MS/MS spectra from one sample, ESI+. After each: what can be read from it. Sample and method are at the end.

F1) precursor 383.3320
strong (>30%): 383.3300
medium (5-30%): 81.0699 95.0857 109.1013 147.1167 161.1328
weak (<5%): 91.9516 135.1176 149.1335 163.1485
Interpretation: Tentative composition C27H43O+. Eluted at 1348 s. CE 27.5.
Peak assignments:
  81.0699 = C6H9+
  95.0857 = C7H11+
  109.1013 = C8H13+
  135.1176 = C10H15+
  147.1167 = C11H15+
  149.1335 = C11H17+
  161.1328 = C12H17+
  163.1485 = C12H19+
  383.3300 = precursor
Chance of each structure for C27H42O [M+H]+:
  16% Cholest-4,6-Dien-3-One, CC(C)CCCC(C)C1CCC2C3C=CC4=CC(=O)CCC4(C)C3CCC12C
  6% CC(C=CC1CC1C)C1CCC2C3CCC4=CC(O)CCC4(C)C3CCC12C
  78% something else

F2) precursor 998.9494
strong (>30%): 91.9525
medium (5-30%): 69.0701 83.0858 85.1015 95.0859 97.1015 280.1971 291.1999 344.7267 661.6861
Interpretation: Tentative composition C65H124NO5+. Eluted at 1345 s. CE 27.5.
Peak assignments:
  69.0701 = C5H9+
  83.0858 = C6H11+
  85.1015 = C6H13+
  95.0859 = C7H11+
  97.1015 = C7H13+
  291.1999 = C21H25N+•
  661.6861 = C45H89O2+

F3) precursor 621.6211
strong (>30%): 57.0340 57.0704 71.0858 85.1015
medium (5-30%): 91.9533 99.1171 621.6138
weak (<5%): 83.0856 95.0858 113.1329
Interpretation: Formula candidates: C41H81O3+ 0.51. The first would be C41H80O3 as [M+H]+. Under C41H81O3+: assigned ions: 113.1329 C8H17+, 99.1171 C7H15+, 85.1015 C6H13+, 71.0858 C5H11+, 57.0704 C4H9+, 57.0340 C3H5O+. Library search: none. Eluted at 1350 s. CE 27.5.

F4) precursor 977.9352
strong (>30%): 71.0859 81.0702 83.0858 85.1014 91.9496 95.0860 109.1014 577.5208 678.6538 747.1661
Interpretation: Tentative composition C62H122NO6+. What was isolated is the M+1 isotope of that ion. The spectrum may be mixed. Eluted at 1347 s. CE 27.5.

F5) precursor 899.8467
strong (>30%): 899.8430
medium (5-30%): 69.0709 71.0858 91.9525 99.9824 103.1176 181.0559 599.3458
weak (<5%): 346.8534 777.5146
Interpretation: Fragments with one fitting formula: 71.0858 C5H11+, 69.0709 C5H9+. No confident formula. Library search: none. Eluted at 1355 s. CE 27.5.

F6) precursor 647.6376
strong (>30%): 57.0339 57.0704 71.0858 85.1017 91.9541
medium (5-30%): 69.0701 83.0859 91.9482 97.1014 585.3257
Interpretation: Fragments with one fitting formula: 97.1014 C7H13+, 85.1017 C6H13+, 83.0859 C6H11+, 71.0858 C5H11+, 69.0701 C5H9+, 57.0704 C4H9+, 57.0339 C3H5O+. Formula candidates: C43H83O3+ 0.14. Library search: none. Eluted at 1354 s. CE 27.5.

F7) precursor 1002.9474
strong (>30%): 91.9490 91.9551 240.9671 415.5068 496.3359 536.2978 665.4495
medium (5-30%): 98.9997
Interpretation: Ion formula C64H124NO6+; adduct and structure open. This scan alone may not settle the call. Much of the strong signal is not assigned to this ion. Eluted at 1354 s. CE 27.5.

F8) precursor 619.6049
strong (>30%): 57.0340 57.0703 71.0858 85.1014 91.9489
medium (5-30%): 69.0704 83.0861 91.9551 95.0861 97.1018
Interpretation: Formula candidates: C41H79O3+ 0.63. The first would be C41H78O3 as [M+H]+. Under C41H79O3+: fragment formulas: 97.1018 C7H13+, 95.0861 C7H11+, 85.1014 C6H13+, 83.0861 C6H11+, 71.0858 C5H11+, 69.0704 C5H9+, 57.0703 C4H9+, 57.0340 C3H5O+. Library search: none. Eluted at 1347 s. CE 27.5.

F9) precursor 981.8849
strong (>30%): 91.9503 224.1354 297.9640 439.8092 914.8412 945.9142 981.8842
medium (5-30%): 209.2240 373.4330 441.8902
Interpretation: Ion formula C62H118NaO6+; adduct and structure open. Another ion of the same compound would help confirm this. Much of the strong signal is not assigned to this ion. Eluted at 1348 s. CE 27.5.

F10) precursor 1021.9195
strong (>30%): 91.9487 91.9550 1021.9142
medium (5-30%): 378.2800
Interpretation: Tentative composition C65H122NaO6+. Another ion of the same compound would help confirm this. Eluted at 1352 s. CE 27.5.

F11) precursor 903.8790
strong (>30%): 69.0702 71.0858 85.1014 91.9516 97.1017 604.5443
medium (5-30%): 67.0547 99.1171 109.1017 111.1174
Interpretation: Fragments with one fitting formula: 111.1174 C8H15+, 109.1017 C8H13+, 99.1171 C7H15+, 97.1017 C7H13+, 85.1014 C6H13+, 71.0858 C5H11+, 69.0702 C5H9+, 67.0547 C5H7+. No confident formula. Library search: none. Eluted at 1347 s. CE 27.5.

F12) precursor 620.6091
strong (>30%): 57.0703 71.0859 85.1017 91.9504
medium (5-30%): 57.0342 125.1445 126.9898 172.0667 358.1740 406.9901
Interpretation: Fragments with one fitting formula: 85.1017 C6H13+, 71.0859 C5H11+, 57.0703 C4H9+, 57.0342 C3H5O+. No confident formula. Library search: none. Eluted at 1350 s. CE 27.5.

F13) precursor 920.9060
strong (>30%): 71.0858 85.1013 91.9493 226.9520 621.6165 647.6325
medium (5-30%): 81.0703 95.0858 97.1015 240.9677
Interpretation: Fragments with one fitting formula: 97.1015 C7H13+, 95.0858 C7H11+, 85.1013 C6H13+, 81.0703 C6H9+, 71.0858 C5H11+. No confident formula. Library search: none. Eluted at 1352 s. CE 27.5.

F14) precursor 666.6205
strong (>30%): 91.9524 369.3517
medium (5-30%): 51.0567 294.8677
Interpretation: Tentative composition C45H80NO2+. Much of the strong signal is not assigned to this ion. Eluted at 1347 s. CE 27.5.

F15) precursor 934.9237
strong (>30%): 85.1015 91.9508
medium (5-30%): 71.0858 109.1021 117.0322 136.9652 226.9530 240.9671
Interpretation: Fragments with one fitting formula: 109.1021 C8H13+, 85.1015 C6H13+, 71.0858 C5H11+. No confident formula. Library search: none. Eluted at 1356 s. CE 27.5.

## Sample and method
Source: Mus musculus
Acquired on: Thermo Q Exactive Orbitrap
Material: blood plasma
Treatment: dimethyl fumarate
Medium: control diet
Run details: chromatography: Reversed phase; Thermo Acclaim C30 (150 x 2.1mm,3um); sample source: Plasma; diet: ctrl
Dataset: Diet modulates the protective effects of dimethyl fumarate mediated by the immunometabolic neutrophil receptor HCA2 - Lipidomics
